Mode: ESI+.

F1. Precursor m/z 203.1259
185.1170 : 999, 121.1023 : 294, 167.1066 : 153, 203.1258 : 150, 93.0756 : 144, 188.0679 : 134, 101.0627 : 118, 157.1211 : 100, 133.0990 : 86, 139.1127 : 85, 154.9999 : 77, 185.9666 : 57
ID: Tentatively Sebacic acid, O=C(O)CCCCCCCCC(=O)O or a related isomer (C10H18O4, [M+H]+). Likely class: Fatty Acyls. Confidence 0.55. Retention time: 3.5 min.
Possible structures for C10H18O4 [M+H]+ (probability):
- Sebacic acid, O=C(O)CCCCCCCCC(=O)O (42%)
- other (58%)
Fragment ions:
- 203.1258: C10H19O4+ precursor
- 185.1170: C10H17O3+ (H2O lost)
- 167.1066: C10H15O2+ (2 H2O lost)
- 157.1211: C9H17O2+ (CH2O2 lost)
- 139.1127: C9H15O+ (CH2O2 + H2O lost)
- 121.1023: C9H13+ (CH6O4 lost)

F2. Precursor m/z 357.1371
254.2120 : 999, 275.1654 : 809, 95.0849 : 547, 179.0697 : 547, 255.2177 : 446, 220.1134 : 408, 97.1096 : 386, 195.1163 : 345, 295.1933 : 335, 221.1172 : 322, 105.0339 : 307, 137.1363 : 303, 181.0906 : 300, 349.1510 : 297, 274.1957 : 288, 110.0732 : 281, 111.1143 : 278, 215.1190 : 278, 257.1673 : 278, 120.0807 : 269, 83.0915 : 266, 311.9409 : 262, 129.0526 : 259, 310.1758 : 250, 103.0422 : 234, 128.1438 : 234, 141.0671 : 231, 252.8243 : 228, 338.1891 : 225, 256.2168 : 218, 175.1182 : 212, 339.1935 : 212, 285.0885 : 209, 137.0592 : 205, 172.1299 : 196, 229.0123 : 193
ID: The ion at 179.0697 would be the monomer if this is a proton-bound dimer. Fragments with one fitting formula: 128.1438 C8H18N+. Retention time: 3.5 min.

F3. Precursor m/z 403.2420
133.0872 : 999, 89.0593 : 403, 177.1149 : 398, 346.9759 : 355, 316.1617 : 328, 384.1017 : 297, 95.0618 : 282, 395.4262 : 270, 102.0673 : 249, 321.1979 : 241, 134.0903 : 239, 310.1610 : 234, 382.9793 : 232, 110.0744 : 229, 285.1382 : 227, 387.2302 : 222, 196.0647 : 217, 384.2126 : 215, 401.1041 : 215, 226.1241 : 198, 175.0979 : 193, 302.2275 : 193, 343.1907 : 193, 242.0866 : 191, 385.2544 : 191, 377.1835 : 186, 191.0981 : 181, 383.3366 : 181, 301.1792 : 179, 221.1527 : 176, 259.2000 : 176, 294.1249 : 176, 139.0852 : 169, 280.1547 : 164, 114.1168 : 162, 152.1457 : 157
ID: Fragments with one fitting formula: 95.0618 C5H7N2+, 89.0593 C4H9O2+. Retention time: 3.6 min.

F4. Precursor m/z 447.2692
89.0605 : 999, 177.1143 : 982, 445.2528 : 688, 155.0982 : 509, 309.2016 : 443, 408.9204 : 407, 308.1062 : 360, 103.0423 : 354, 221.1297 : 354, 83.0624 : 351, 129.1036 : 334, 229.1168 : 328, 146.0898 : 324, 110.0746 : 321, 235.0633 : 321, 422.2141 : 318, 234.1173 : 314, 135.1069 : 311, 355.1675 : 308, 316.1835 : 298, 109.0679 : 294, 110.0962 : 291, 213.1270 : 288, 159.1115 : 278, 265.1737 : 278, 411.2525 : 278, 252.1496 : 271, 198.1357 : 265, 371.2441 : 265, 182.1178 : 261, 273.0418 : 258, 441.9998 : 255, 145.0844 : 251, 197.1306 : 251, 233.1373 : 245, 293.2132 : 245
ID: Fragments with one fitting formula: 129.1036 C6H13N2O+, 89.0605 C4H9O2+. Retention time: 3.7 min.

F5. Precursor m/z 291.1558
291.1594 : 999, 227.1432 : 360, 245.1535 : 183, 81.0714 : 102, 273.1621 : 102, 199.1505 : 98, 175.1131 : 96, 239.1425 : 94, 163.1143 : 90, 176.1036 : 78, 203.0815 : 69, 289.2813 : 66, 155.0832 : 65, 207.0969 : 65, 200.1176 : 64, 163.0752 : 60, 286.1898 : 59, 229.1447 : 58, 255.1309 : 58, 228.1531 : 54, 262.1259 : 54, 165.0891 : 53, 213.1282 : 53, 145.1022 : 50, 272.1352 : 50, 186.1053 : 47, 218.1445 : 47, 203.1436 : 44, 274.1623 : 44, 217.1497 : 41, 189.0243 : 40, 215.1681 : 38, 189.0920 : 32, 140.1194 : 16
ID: Best ion formula, uncertain: C17H23O4+. A better scan would help confirm this. Confidence 0.87. Retention time: 3.7 min.
Fragment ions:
- 291.1594: C17H23O4+ precursor
- 245.1535: C16H21O2+ (CH2O2 lost)
- 227.1432: C16H19O+ (CH2O2 + H2O lost)
- 213.1282: C15H17O+ (C2H6O3 lost)
- 203.1436: C14H19O+ (C3H4O3 lost)
- 189.0920: C12H13O2+ (C5H10O2 lost)
- 175.1131: C12H15O+ (C5H8O3 lost)
- 165.0891: C10H13O2+ (C7H10O2 lost)
- 163.0752: C10H11O2+ (C7H12O2 lost)
- 145.1022: C11H13+ (C6H10O4 lost)
- 81.0714: C6H9+

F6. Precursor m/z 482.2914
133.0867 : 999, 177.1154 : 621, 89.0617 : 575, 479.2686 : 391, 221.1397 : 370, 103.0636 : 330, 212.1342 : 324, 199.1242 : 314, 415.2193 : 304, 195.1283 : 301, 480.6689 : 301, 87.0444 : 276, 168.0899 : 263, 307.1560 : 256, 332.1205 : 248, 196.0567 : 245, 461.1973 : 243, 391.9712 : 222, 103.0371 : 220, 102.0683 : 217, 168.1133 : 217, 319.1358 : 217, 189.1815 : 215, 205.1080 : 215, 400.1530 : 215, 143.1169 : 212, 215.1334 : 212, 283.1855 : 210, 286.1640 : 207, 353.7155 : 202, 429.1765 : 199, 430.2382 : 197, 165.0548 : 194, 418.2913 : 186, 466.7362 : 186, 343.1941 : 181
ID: Fragments with one fitting formula: 103.0371 C4H7O3+, 87.0444 C4H7O2+. Retention time: 3.8 min.

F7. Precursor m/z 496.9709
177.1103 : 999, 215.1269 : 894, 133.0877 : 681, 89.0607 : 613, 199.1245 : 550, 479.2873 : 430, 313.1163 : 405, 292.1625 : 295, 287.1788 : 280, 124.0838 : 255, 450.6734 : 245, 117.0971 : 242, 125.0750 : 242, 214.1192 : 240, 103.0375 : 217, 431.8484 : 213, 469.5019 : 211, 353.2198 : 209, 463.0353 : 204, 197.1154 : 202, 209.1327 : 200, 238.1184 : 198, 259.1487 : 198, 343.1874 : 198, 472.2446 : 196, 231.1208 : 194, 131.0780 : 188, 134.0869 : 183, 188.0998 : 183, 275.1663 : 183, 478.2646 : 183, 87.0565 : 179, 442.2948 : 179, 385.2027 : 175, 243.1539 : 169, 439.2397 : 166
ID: Fragments with one fitting formula: 103.0375 C4H7O3+, 89.0607 C4H9O2+, 87.0565 C3H7N2O+. Retention time: 3.8 min.

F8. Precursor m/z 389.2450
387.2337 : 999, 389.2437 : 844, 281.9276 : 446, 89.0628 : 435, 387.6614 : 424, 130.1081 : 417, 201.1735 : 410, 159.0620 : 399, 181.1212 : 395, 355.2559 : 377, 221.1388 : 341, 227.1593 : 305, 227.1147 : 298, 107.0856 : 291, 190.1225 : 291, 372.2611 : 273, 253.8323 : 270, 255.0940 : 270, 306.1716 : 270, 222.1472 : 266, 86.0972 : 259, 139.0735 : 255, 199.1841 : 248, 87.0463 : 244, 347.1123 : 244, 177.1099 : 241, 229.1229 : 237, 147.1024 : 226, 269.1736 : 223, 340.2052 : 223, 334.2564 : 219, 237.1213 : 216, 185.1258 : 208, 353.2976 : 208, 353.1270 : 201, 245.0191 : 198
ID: Losses from the precursor: H2S to 355.2559. Fragments with one fitting formula: 86.0972 C5H12N+. Retention time: 3.8 min.

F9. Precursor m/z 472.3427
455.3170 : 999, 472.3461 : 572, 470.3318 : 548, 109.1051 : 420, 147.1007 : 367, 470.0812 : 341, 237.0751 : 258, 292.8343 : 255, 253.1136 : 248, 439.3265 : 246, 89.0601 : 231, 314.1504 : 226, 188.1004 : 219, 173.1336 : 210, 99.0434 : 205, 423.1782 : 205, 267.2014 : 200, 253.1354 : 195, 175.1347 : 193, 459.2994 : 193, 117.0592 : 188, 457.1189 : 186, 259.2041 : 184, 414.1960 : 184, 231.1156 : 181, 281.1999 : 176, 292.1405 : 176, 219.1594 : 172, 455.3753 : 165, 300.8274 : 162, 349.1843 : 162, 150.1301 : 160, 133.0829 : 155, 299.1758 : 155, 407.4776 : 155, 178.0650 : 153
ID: Losses from the precursor: NH3 to 455.3170. Fragments with one fitting formula: 89.0601 C4H9O2+. Retention time: 3.9 min.

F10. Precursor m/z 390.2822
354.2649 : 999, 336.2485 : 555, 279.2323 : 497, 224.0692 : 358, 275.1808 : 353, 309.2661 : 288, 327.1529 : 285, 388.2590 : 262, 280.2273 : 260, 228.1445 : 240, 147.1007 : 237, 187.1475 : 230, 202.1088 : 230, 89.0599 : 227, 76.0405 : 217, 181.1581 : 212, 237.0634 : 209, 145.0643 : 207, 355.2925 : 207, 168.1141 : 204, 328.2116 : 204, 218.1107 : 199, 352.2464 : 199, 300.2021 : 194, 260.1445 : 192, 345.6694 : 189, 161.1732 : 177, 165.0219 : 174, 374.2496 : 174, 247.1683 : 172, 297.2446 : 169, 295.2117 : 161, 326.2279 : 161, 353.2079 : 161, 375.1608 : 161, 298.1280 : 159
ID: Tentative formulas, best first: C20H40NO6+, score 0.12. Losses from the precursor: 3 H2O to 336.2485. Fragments with one fitting formula: 89.0599 C4H9O2+, 76.0405 C2H6NO2+. Retention time: 3.9 min.

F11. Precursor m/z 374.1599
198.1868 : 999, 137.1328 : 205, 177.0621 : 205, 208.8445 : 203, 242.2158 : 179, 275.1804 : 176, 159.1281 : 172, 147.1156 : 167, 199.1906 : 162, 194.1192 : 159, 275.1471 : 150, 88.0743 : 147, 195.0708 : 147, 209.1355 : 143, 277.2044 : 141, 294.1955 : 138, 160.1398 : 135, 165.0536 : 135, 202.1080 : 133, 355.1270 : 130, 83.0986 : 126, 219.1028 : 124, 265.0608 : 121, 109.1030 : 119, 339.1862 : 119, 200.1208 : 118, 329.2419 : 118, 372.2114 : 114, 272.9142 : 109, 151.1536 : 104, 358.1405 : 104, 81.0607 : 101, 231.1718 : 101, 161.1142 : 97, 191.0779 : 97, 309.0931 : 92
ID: Losses from the precursor: HPO3 to 294.1955. Fragments with one fitting formula: 137.1328 C10H17+, 88.0743 C4H10NO+. Retention time: 3.9 min.

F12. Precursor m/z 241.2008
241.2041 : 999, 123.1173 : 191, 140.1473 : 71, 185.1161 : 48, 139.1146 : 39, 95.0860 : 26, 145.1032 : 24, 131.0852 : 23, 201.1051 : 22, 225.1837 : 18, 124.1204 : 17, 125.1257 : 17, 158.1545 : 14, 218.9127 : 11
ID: Fragments with one fitting formula: 123.1173 C9H15+, 95.0860 C7H11+. Retention time: 3.9 min.

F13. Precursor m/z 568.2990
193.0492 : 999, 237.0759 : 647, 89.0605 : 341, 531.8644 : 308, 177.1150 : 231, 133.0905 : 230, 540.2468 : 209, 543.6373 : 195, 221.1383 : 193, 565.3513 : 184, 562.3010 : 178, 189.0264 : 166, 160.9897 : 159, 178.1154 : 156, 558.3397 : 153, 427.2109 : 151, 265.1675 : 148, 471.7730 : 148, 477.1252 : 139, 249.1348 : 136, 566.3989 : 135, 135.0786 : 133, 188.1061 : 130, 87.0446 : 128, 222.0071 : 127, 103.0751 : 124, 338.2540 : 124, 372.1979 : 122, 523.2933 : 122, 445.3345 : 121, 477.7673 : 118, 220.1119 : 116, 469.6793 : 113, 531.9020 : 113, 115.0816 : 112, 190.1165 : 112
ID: Fragments with one fitting formula: 89.0605 C4H9O2+, 87.0446 C4H7O2+. Retention time: 4.0 min.

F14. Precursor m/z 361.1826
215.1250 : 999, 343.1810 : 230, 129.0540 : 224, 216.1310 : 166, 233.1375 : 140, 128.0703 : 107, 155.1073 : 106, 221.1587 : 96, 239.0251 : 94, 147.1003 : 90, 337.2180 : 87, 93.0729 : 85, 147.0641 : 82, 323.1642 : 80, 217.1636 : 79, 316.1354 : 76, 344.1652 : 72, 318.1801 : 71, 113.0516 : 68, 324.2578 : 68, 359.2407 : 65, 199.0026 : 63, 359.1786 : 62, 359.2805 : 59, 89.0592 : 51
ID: Losses from the precursor: C6H10O4 to 215.1250. Fragments with one fitting formula: 89.0592 C4H9O2+. Retention time: 4.0 min.

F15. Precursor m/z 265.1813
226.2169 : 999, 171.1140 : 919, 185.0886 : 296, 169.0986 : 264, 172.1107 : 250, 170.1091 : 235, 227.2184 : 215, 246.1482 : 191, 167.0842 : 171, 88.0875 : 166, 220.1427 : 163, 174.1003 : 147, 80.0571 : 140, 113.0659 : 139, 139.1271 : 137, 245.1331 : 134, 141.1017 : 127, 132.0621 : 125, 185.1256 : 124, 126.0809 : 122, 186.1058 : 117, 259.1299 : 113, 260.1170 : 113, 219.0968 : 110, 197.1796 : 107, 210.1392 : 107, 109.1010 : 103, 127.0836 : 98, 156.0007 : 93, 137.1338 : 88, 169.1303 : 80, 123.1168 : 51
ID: Fragments with one fitting formula: 137.1338 C10H17+, 88.0875 C3H10N3+. Retention time: 4.2 min.

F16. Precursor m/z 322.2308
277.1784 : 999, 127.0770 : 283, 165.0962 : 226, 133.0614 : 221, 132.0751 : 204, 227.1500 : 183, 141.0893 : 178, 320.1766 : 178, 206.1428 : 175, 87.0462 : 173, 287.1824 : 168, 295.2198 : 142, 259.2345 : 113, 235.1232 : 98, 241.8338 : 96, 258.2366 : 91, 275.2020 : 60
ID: Losses from the precursor: HCN to 295.2198. Retention time: 4.3 min.

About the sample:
Sample origin: Homo sapiens
Instrument: maXis
Preparation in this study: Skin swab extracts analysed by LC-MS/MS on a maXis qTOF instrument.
Material: skin swab extract
Project: skin swabs
Repository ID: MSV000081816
